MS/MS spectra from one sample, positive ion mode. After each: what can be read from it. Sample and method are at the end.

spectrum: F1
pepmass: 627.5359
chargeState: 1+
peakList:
  91.0542: 0.17  # C7H7+
  93.0699: 0.10  # C7H9+
  95.0855: 0.30  # C7H11+
  97.1012: 0.10  # C7H13+
  105.0699: 0.16  # C8H9+
  107.0856: 0.07  # C8H11+
  109.1013: 0.16  # C8H13+
  117.0702: 0.07  # C9H9+
  119.0858: 0.25  # C9H11+
  121.1015: 0.09  # C9H13+
  123.1171: 0.10  # C9H15+
  131.0859: 0.09  # C10H11+
  133.1015: 0.17  # C10H13+
  145.1017: 0.05  # C11H13+
  147.1172: 0.07  # C11H15+
  171.1174: 0.05  # C13H15+
  203.1801: 0.20  # C15H23+
  267.2688: 0.05  # C18H35O+
  269.2269: 0.06  # C20H29+
  341.3058: 1.00  # C21H41O3+
  395.3171: 0.10  # C24H43O4+
  627.5369: 0.39  # precursor
-> Best ion formula, uncertain: C41H71O4+. Observed at 16.8 min.

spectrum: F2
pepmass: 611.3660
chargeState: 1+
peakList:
  443.1787: 0.13  # C28H28O3P+ loss of C12H24
  499.2412: 1.00  # C32H36O3P+ loss of C8H16
  555.3038: 0.22  # C36H44O3P+ loss of C4H8
-> Best ion formula, uncertain: C40H52O3P+. (p = 0.66). Observed at 16.4 min.
Structure candidates for C40H51O3P [M+H]+, most likely first: CC(C)(C)c1ccc(OP(Oc2ccc(-c3ccccc3)cc2)Oc2ccc(C(C)(C)C)cc2C(C)(C)C)c(C(C)(C)C)c1 (in silico), p=10% | none of these, p=90%

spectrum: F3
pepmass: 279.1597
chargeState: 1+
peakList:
  90.9186: 0.02
  137.0974: 0.03
  149.0238: 1.00  # C8H5O3+ loss of C8H18O
  219.0996: 0.02
  229.8646: 0.02
  279.1571: 0.16  # precursor
-> [M+H]+ of C16H22O4; a weak lead is Dibutyl phthalate, CCCCOC(=O)c1ccccc1C(=O)OCCCC or something close to it. (p = 0.52). Observed at 17.0 min.
Structure candidates for C16H22O4 [M+H]+, most likely first: Dibutyl phthalate, CCCCOC(=O)c1ccccc1C(=O)OCCCC, p=52% | Diisobutyl phthalate, CC(C)COC(=O)c1ccccc1C(=O)OCC(C)C, p=7% | Octyl hydrogen phthalate, CCCCCCCCOC(=O)c1ccccc1C(=O)O, p=5% | none of these, p=36%

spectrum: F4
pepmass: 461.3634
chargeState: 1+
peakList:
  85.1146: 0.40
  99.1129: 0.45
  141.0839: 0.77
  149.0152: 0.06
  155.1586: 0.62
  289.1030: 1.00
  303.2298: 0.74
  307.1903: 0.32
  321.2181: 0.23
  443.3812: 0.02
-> Ion formula C29H49O4+; adduct and structure open. A better scan would help confirm this. Much of the strong signal is not assigned to this ion. Observed at 16.3 min.

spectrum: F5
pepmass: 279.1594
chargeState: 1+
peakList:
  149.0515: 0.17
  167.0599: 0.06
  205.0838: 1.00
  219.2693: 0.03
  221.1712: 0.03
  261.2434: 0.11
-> Best ion formula, uncertain: C16H23O4+. Much of the strong signal is not assigned to this ion. Observed at 16.8 min.

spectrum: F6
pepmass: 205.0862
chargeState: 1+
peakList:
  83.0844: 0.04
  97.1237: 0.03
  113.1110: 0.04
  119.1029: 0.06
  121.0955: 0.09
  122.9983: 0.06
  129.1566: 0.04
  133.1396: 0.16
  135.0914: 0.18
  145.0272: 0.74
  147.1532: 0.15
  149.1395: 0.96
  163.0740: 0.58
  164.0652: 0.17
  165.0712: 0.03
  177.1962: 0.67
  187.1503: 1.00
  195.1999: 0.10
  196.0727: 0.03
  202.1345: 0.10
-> Best ion formula, uncertain: C12H13O3+. A better scan would help confirm this. Much of the strong signal is not assigned to this ion. Observed at 17.0 min.

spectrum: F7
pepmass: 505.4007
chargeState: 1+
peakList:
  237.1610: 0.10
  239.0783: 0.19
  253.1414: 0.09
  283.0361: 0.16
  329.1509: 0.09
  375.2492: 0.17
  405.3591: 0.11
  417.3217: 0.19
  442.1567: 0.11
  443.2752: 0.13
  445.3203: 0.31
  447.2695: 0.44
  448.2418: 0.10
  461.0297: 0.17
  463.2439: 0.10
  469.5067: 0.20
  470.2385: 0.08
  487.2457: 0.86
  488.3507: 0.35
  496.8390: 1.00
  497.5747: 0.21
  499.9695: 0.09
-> Best ion formula, uncertain: C30H53N2O4+. A better scan would help confirm this. Observed at 16.8 min.

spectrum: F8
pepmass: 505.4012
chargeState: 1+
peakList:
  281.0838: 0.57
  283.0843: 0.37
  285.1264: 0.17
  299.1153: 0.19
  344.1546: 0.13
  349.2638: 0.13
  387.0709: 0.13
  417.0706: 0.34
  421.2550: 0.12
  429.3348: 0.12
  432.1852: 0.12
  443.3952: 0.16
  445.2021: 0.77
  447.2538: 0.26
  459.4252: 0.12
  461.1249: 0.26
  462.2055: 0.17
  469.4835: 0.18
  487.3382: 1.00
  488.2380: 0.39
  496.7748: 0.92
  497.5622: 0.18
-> Best ion formula, uncertain: C30H53N2O4+. A better scan would help confirm this. Much of the strong signal is not assigned to this ion. Observed at 17.0 min.

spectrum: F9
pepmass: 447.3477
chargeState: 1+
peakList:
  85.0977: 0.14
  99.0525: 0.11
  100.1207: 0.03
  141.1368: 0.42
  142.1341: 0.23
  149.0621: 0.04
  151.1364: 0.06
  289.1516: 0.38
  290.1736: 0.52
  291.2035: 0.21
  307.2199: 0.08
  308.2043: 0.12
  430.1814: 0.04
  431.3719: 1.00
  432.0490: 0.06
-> Best ion formula, uncertain: C28H47O4+. A better scan would help confirm this. Much of the strong signal is not assigned to this ion. Observed at 16.1 min.

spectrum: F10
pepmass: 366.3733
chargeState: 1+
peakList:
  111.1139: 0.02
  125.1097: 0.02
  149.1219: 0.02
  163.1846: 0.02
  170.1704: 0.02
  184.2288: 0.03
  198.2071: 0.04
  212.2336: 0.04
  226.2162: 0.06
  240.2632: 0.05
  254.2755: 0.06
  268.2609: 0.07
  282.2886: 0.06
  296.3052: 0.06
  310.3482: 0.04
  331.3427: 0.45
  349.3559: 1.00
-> Ion formula C24H48NO+; adduct and structure open. A better scan would help confirm this. Much of the strong signal is not assigned to this ion. Observed at 16.2 min.

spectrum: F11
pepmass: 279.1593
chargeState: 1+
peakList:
  137.0966: 0.02
  149.0239: 1.00  # C8H5O3+ loss of C8H18O
  149.0549: 0.02
  191.1067: 0.03
  218.9762: 0.02
  221.1522: 0.02
  265.8621: 0.02
  279.1571: 0.19  # precursor
-> [M+H]+ of C16H22O4; a weak lead is Dibutyl phthalate, CCCCOC(=O)c1ccccc1C(=O)OCCCC or something close to it. (p = 0.52). Observed at 16.6 min.
Structure candidates for C16H22O4 [M+H]+, most likely first: Dibutyl phthalate, CCCCOC(=O)c1ccccc1C(=O)OCCCC, p=52% | Diisobutyl phthalate, CC(C)COC(=O)c1ccccc1C(=O)OCC(C)C, p=6% | Octyl hydrogen phthalate, CCCCCCCCOC(=O)c1ccccc1C(=O)O, p=4% | none of these, p=38%

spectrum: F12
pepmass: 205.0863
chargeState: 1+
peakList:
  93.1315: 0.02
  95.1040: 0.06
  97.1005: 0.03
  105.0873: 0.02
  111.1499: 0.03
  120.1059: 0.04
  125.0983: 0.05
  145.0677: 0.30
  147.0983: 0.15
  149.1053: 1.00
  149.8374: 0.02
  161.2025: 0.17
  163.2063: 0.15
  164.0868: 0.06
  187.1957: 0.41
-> Best ion formula, uncertain: C12H13O3+. A better scan would help confirm this. Much of the strong signal is not assigned to this ion. Observed at 16.1 min.

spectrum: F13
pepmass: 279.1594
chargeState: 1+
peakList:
  109.1016: 0.02
  125.0598: 0.02
  137.0969: 0.03
  149.0238: 1.00  # C8H5O3+ loss of C8H18O
  279.1570: 0.17  # precursor
-> [M+H]+ of C16H22O4; a weak lead is Dibutyl phthalate, CCCCOC(=O)c1ccccc1C(=O)OCCCC or something close to it. (p = 0.52). Observed at 16.8 min.
Structure candidates for C16H22O4 [M+H]+, most likely first: Dibutyl phthalate, CCCCOC(=O)c1ccccc1C(=O)OCCCC, p=52% | Diisobutyl phthalate, CC(C)COC(=O)c1ccccc1C(=O)OCC(C)C, p=7% | MEHP, CCCCC(CC)COC(=O)c1ccccc1C(=O)O, p=5% | none of these, p=36%

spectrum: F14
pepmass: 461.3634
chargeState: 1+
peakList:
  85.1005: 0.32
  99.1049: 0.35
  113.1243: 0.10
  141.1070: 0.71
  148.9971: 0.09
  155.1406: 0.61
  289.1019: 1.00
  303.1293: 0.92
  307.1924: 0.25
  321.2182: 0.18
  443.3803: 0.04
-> Ion formula C29H49O4+; adduct and structure open. A better scan would help confirm this. Much of the strong signal is not assigned to this ion. Observed at 16.6 min.

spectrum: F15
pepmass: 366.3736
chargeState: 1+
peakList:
  111.1190: 0.03
  149.1389: 0.02
  170.1853: 0.03
  198.1999: 0.03
  212.2021: 0.04  # C13H26NO+ loss of C11H22
  226.2574: 0.06
  240.2567: 0.05
  254.2699: 0.06
  268.3146: 0.06
  282.3314: 0.06
  296.3389: 0.05
  310.3568: 0.05
  331.3629: 0.44
  349.3702: 1.00
  350.0082: 0.02
-> Best ion formula, uncertain: C24H48NO+. (p = 0.70). Observed at 16.4 min.

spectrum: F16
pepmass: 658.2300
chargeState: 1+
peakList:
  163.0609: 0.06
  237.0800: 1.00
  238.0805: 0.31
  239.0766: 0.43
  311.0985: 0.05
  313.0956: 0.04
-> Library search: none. Tentative formulas, best first: C34H38ClN3NaO7+ (100% of fragment height). By mass alone: 163.0609 C6H11O5+. Observed at 16.6 min.

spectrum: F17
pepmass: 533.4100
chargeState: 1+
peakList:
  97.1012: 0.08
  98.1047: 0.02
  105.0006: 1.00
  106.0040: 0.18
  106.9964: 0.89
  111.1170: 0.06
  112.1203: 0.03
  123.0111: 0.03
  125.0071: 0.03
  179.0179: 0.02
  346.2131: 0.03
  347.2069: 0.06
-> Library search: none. Formula: undetermined. By mass alone: 111.1170 C8H15+, 97.1012 C7H13+. Observed at 16.4 min.

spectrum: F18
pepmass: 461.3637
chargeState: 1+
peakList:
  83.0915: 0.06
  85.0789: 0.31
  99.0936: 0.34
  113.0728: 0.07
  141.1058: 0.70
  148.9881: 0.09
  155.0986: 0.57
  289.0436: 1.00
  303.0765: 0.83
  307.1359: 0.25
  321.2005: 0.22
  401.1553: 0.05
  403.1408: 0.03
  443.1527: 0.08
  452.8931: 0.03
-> Best ion formula, uncertain: C29H49O4+. A better scan would help confirm this. Much of the strong signal is not assigned to this ion. Observed at 17.1 min.

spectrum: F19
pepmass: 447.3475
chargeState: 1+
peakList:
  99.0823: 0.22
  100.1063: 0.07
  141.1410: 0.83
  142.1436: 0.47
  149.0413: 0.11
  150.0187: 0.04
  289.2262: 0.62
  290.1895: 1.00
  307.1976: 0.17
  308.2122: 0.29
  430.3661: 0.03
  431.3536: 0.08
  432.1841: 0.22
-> Best ion formula, uncertain: C28H47O4+. Much of the strong signal is not assigned to this ion. Observed at 16.3 min.

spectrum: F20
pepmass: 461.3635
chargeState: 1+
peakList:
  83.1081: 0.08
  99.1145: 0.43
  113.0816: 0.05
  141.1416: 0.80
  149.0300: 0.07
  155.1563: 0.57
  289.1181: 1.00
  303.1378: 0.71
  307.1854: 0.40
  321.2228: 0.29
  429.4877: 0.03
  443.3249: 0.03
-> Ion formula C29H49O4+; adduct and structure open. A better scan would help confirm this. Much of the strong signal is not assigned to this ion. Observed at 16.1 min.

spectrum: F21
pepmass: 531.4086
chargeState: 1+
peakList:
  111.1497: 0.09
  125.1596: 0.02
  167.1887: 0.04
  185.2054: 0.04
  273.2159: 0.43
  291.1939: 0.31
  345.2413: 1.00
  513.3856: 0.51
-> Ion formula C30H59O5S+; adduct and structure open. A better scan would help confirm this. Much of the strong signal is not assigned to this ion. Observed at 16.3 min.

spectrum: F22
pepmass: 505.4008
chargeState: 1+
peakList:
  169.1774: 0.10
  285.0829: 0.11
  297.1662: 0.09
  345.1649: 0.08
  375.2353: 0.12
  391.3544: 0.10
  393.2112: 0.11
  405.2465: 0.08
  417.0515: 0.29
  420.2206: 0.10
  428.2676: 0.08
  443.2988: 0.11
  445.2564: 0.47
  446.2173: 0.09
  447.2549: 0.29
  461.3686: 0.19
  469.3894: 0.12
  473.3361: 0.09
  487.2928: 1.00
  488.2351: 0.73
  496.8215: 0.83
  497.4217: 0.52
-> Best ion formula, uncertain: C30H53N2O4+. A better scan would help confirm this. Much of the strong signal is not assigned to this ion. Observed at 16.6 min.

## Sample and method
Instrument: LTQ Velos ETD
Study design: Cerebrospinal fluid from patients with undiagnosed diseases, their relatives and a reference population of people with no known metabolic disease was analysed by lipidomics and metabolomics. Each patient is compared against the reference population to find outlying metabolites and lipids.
Method: LC-MS/MS lipidomics, positive mode
Run type: pooled QC
Study: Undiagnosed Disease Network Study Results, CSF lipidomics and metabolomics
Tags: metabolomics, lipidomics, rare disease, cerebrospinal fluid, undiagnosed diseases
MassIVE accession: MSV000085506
